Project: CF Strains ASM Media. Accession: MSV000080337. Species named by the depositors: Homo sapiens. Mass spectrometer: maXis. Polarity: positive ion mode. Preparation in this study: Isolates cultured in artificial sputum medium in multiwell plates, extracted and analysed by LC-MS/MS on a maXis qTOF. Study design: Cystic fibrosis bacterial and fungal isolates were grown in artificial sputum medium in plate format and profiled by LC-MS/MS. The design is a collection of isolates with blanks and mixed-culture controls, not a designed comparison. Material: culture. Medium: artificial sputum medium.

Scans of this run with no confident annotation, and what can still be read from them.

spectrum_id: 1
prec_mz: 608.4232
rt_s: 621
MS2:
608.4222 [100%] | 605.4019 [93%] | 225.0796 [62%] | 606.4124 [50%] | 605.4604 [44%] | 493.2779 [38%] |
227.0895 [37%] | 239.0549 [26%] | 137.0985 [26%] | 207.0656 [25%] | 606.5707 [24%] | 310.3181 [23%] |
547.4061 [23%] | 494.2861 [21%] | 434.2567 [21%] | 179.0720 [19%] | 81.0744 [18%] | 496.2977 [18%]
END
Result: No annotation.

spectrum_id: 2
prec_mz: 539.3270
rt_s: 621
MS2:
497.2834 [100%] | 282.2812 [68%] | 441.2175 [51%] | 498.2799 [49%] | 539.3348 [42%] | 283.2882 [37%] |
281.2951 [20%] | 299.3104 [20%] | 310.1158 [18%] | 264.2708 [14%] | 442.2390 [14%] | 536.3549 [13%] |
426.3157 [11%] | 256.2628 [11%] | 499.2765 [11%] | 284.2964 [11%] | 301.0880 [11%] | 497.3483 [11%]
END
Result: Tentative composition C31H49NaO4P+. This ion alone may not settle the call.

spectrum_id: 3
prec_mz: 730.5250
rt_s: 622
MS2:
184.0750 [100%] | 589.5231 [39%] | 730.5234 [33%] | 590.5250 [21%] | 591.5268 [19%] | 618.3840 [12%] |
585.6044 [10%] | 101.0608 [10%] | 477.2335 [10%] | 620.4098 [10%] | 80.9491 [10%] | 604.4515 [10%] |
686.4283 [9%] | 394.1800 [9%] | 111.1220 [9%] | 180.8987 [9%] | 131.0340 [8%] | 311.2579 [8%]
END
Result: Fragments with one fitting formula: 101.0608 C5H9O2+. Tentative formulas, best first: C43H72NO8+, score 0.23.

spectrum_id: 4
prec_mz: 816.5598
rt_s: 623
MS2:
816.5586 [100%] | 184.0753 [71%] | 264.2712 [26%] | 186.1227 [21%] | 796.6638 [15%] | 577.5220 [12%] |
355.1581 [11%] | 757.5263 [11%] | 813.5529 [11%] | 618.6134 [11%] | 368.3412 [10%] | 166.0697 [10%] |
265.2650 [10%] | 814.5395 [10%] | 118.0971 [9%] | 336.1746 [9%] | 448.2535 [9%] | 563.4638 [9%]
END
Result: Fragments with one fitting formula: 118.0971 C4H12N3O+.

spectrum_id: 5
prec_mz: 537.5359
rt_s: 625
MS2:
282.2815 [100%] "C18H36NO+" | 283.2859 [26%] | 299.3046 [18%] "C18H39N2O+" | 497.2779 [17%] | 281.2982 [16%] | 307.1090 [9%] |
419.2282 [6%] | 498.2944 [6%] | 254.2456 [6%] | 300.3121 [6%] | 535.4363 [5%] | 302.1788 [5%] |
282.3489 [5%] | 313.3305 [5%] | 499.2746 [5%] | 285.2921 [4%] | 364.1839 [4%] | 251.0484 [4%]
END
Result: Tentative composition C34H69N2O2+.
Possible structures for C34H68N2O2 [M+H]+ (probability): N-[2-(hexadecanoylamino)ethyl]hexadecanamide, CCCCCCCCCCCCCCCC(=O)NCCNC(=O)CCCCCCCCCCCCCCC 0.29 | 2-hexyl-N-[2-(2-hexyldecanoylamino)ethyl]decanamide, CCCCCCCCC(CCCCCC)C(=O)NCCNC(=O)C(CCCCCC)CCCCCCCC 0.03 | none of these 0.68

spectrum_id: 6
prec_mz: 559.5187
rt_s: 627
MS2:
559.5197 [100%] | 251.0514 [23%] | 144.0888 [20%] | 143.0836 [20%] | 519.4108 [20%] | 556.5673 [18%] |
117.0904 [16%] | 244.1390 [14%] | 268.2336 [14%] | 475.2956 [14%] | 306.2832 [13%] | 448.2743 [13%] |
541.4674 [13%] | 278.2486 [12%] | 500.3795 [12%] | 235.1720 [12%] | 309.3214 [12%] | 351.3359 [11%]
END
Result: Composition C34H68N2NaO2+; not identified further. This ion alone may not settle the call.

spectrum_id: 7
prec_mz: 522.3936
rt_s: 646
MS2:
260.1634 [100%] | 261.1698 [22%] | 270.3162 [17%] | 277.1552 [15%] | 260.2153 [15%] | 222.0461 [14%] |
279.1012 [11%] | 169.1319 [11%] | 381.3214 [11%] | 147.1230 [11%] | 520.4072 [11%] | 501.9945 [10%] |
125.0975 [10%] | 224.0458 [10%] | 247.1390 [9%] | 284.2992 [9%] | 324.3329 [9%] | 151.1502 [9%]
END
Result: Fragments with one fitting formula: 147.1230 C5H15N4O+. Tentative formulas, best first: C27H57NO6P+, score 0.36.

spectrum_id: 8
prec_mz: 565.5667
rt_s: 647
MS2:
282.2803 [100%] "C18H36NO+" | 310.3117 [87%] "C20H40NO+" | 283.2835 [23%] | 281.2963 [23%] "C18H37N2+" | 299.3053 [21%] "C18H39N2O+" | 309.3289 [19%] "C20H41N2+" |
327.3420 [19%] | 328.3353 [12%] | 565.5585 [11%] | 563.3712 [11%] | 328.3658 [9%] | 312.3130 [9%] |
544.5242 [8%] | 562.4127 [8%] | 425.4003 [8%] | 142.0202 [7%] | 266.0988 [7%] | 279.2972 [7%]
END
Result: Tentative composition C36H73N2O2+.
Possible structures for C36H72N2O2 [M+H]+ (probability): N-[2-(hexadecanoylamino)ethyl]octadecanamide, CCCCCCCCCCCCCCCCCC(=O)NCCNC(=O)CCCCCCCCCCCCCCC 0.36 | N-[4-(hexadecanoylamino)butyl]hexadecanamide, CCCCCCCCCCCCCCCC(=O)NCCCCNC(=O)CCCCCCCCCCCCCCC 0.07 | none of these 0.57

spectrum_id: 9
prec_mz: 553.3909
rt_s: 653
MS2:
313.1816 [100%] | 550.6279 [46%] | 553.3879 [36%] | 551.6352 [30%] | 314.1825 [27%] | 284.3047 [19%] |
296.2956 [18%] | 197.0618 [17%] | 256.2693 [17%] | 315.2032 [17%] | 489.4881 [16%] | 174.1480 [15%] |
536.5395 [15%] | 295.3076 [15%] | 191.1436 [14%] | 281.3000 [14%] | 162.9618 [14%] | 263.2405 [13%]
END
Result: Tentative composition C33H54NaO5+. A better scan would help confirm this. Some main peaks are unassigned, so the spectrum may be mixed.

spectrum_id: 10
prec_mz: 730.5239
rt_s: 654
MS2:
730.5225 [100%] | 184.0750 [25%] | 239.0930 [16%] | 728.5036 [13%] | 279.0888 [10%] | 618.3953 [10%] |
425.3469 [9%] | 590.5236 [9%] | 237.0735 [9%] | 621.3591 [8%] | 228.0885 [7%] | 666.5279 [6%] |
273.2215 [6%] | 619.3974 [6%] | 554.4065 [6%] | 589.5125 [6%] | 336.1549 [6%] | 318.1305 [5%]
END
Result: Tentative formulas, best first: C41H73NNaO8+, score 0.09.

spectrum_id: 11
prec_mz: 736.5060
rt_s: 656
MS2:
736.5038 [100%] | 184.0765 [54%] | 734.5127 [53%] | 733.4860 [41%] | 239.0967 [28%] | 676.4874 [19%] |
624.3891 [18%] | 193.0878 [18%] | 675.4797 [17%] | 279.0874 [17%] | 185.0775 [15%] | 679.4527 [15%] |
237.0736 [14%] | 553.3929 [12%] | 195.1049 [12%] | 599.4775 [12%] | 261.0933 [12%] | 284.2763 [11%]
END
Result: Mass differences fit C2H4O2 to 676.4874.

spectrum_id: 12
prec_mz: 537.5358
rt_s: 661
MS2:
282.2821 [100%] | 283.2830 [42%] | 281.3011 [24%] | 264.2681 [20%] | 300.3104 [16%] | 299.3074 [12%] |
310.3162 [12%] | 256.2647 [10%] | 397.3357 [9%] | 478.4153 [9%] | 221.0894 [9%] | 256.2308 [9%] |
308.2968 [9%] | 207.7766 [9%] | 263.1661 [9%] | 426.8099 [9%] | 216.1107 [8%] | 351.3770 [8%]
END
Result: Tentative composition C34H69N2O2+. Some main peaks are unassigned, so the spectrum may be mixed.

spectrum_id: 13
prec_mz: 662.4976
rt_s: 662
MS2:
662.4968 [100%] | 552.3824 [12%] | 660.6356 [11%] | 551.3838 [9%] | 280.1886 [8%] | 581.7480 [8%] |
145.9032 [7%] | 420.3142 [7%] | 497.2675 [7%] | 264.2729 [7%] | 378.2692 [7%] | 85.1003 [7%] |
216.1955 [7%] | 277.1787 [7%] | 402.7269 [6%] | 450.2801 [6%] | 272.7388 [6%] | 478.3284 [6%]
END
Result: Tentative composition C37H69NNaO7+. This ion alone may not settle the call.

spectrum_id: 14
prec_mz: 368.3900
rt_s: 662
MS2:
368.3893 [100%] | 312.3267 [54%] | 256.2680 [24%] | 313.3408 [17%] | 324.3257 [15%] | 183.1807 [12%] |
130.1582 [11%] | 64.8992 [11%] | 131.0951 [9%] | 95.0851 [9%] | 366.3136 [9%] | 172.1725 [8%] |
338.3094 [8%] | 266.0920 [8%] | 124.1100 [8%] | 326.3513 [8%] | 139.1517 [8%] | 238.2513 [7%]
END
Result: Tentative composition C24H50NO+.

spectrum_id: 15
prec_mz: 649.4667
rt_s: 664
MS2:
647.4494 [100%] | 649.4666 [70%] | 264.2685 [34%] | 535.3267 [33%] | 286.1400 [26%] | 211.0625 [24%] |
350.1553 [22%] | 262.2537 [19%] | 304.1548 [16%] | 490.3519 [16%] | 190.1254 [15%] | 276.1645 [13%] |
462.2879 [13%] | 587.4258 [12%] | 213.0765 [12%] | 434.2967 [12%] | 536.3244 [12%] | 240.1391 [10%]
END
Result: Tentative composition C36H66NaO8+. This ion alone may not settle the call.
